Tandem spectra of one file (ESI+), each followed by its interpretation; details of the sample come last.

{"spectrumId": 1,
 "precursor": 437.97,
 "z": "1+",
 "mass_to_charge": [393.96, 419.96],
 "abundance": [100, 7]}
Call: Reads as inorganic or metal-containing ion. A better scan would help confirm this. Estimated probability 0.78. Retention 10.6 min. CE 35.

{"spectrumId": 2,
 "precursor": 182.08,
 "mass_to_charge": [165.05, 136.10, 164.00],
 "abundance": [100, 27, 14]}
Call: Ion formula C9H12NO3+; adduct and structure open. A better scan would help confirm this. Estimated probability 0.90. Retention 10.7 min. CE 35.

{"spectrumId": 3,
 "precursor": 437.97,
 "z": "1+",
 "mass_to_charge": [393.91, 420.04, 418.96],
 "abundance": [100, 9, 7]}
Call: Reads as inorganic or metal-containing ion. A better scan would help confirm this. Estimated probability 0.78. Retention 10.8 min. CE 35.

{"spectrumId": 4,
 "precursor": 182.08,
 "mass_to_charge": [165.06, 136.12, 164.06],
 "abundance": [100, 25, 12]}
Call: Ion formula probably C9H12NO3+. A better scan would help confirm this. Estimated probability 0.83. Retention 10.8 min. CE 35.

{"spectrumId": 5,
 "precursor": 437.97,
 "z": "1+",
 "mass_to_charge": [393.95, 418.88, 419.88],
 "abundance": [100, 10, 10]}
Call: Reads as inorganic or metal-containing ion. Estimated probability 0.65. Retention 10.7 min. CE 35.

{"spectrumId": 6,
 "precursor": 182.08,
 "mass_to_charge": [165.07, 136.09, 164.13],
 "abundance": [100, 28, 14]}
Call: Ion formula C9H12NO3+; adduct and structure open. A better scan would help confirm this. Retention 10.8 min. CE 35.

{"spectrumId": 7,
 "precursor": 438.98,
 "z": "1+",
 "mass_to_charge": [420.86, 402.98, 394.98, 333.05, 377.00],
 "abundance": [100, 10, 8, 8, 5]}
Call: Reads as inorganic or metal-containing ion. A better scan would help confirm this. Estimated probability 0.78. Retention 10.7 min. CE 35.

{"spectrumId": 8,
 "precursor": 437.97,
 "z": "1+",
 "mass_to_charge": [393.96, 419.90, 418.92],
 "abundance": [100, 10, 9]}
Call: Reads as inorganic or metal-containing ion. A better scan would help confirm this. Estimated probability 0.78. Retention 10.7 min. CE 35.

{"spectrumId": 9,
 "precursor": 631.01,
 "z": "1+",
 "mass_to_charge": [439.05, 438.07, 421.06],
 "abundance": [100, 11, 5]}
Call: Reads as inorganic or metal-containing ion. A better scan would help confirm this. Estimated probability 0.78. Retention 10.7 min. CE 35.

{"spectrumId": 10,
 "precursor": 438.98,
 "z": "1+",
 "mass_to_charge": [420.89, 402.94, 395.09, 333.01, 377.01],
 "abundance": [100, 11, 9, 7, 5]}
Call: Reads as inorganic or metal-containing ion. A better scan would help confirm this. Estimated probability 0.78. Retention 10.6 min. CE 35.

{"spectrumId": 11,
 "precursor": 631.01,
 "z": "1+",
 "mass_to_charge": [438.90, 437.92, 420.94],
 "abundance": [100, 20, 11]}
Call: Reads as inorganic or metal-containing ion. Estimated probability 0.65. Retention 10.6 min. CE 35.

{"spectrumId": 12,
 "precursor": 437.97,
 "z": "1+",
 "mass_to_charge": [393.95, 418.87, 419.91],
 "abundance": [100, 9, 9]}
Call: Reads as inorganic or metal-containing ion. Estimated probability 0.65. Retention 10.7 min. CE 35.

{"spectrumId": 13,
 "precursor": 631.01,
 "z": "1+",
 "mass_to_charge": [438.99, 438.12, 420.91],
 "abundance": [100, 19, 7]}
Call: Reads as inorganic or metal-containing ion. A better scan would help confirm this. Estimated probability 0.78. Retention 10.6 min. CE 35.

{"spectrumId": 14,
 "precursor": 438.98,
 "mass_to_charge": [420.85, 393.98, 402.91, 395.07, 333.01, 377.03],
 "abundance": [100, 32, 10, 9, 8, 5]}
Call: Reads as inorganic or metal-containing ion. A better scan would help confirm this. Estimated probability 0.78. Retention 10.8 min. CE 35.

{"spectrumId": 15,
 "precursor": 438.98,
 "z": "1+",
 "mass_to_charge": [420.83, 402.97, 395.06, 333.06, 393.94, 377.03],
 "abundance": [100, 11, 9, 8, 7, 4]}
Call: Reads as inorganic or metal-containing ion. A better scan would help confirm this. Estimated probability 0.78. Retention 10.8 min. CE 35.

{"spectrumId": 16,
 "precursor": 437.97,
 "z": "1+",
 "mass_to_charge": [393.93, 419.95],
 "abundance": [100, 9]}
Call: Reads as inorganic or metal-containing ion. A better scan would help confirm this. Estimated probability 0.78. Retention 10.5 min. CE 35.

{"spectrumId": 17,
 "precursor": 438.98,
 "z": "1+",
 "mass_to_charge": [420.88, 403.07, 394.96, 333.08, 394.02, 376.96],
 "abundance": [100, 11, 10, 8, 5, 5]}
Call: Reads as inorganic or metal-containing ion. Estimated probability 0.80. Retention 10.6 min. CE 35.

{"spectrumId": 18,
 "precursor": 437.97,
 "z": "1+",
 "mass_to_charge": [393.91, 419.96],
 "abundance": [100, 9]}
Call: Reads as inorganic or metal-containing ion. Estimated probability 0.80. Retention 10.7 min. CE 35.

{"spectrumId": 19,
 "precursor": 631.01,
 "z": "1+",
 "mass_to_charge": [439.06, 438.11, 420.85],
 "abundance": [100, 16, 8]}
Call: Reads as inorganic or metal-containing ion. A better scan would help confirm this. Estimated probability 0.78. Retention 10.6 min. CE 35.

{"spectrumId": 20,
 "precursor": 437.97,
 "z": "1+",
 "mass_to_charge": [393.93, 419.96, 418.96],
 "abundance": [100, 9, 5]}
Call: Reads as inorganic or metal-containing ion. Estimated probability 0.80. Retention 10.6 min. CE 35.

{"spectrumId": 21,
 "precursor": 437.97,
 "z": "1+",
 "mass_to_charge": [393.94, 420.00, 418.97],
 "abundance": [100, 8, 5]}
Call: Reads as inorganic or metal-containing ion. Estimated probability 0.65. Retention 10.8 min. CE 35.

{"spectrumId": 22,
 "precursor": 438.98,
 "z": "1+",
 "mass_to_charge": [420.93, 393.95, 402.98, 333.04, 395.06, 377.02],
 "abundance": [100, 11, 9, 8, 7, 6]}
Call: Reads as inorganic or metal-containing ion. A better scan would help confirm this. Estimated probability 0.78. Retention 10.8 min. CE 35.

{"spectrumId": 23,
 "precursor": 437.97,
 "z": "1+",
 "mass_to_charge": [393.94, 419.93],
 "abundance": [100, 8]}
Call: Reads as inorganic or metal-containing ion. Estimated probability 0.65. Retention 10.6 min. CE 35.

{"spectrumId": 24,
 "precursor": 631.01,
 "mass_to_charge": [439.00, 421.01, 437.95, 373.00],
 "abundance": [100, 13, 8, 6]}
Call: Reads as inorganic or metal-containing ion. A better scan would help confirm this. Estimated probability 0.78. Retention 10.7 min. CE 35.

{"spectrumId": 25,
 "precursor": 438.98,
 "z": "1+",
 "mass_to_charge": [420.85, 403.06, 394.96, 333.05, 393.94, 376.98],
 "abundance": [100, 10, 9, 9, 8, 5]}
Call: Reads as inorganic or metal-containing ion. A better scan would help confirm this. Estimated probability 0.78. Retention 10.7 min. CE 35.

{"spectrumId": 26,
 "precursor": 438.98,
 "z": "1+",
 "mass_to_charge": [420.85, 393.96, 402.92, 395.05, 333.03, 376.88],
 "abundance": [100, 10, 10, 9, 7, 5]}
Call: Reads as inorganic or metal-containing ion. Estimated probability 0.65. Retention 10.7 min. CE 35.

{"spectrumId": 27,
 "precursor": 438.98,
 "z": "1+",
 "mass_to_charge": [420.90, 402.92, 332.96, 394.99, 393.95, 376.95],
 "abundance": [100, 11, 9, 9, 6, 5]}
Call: Reads as inorganic or metal-containing ion. Estimated probability 0.80. Retention 10.6 min. CE 35.

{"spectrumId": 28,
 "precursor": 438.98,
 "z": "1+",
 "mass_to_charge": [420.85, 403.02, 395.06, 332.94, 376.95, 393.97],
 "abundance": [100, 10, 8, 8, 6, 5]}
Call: Reads as inorganic or metal-containing ion. A better scan would help confirm this. Estimated probability 0.78. Retention 10.6 min. CE 35.

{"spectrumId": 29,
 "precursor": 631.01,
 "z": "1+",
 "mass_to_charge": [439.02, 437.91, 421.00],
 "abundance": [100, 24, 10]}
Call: Reads as inorganic or metal-containing ion. A better scan would help confirm this. Estimated probability 0.78. Retention 10.5 min. CE 35.

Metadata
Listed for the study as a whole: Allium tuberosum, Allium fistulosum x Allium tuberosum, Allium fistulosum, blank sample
Instrument: LTQ-FT (Thermo Fisher Scientific)
Run details: organism: Allium tuberosum; cultivar: Kinumidori; tissue: leaf
Project: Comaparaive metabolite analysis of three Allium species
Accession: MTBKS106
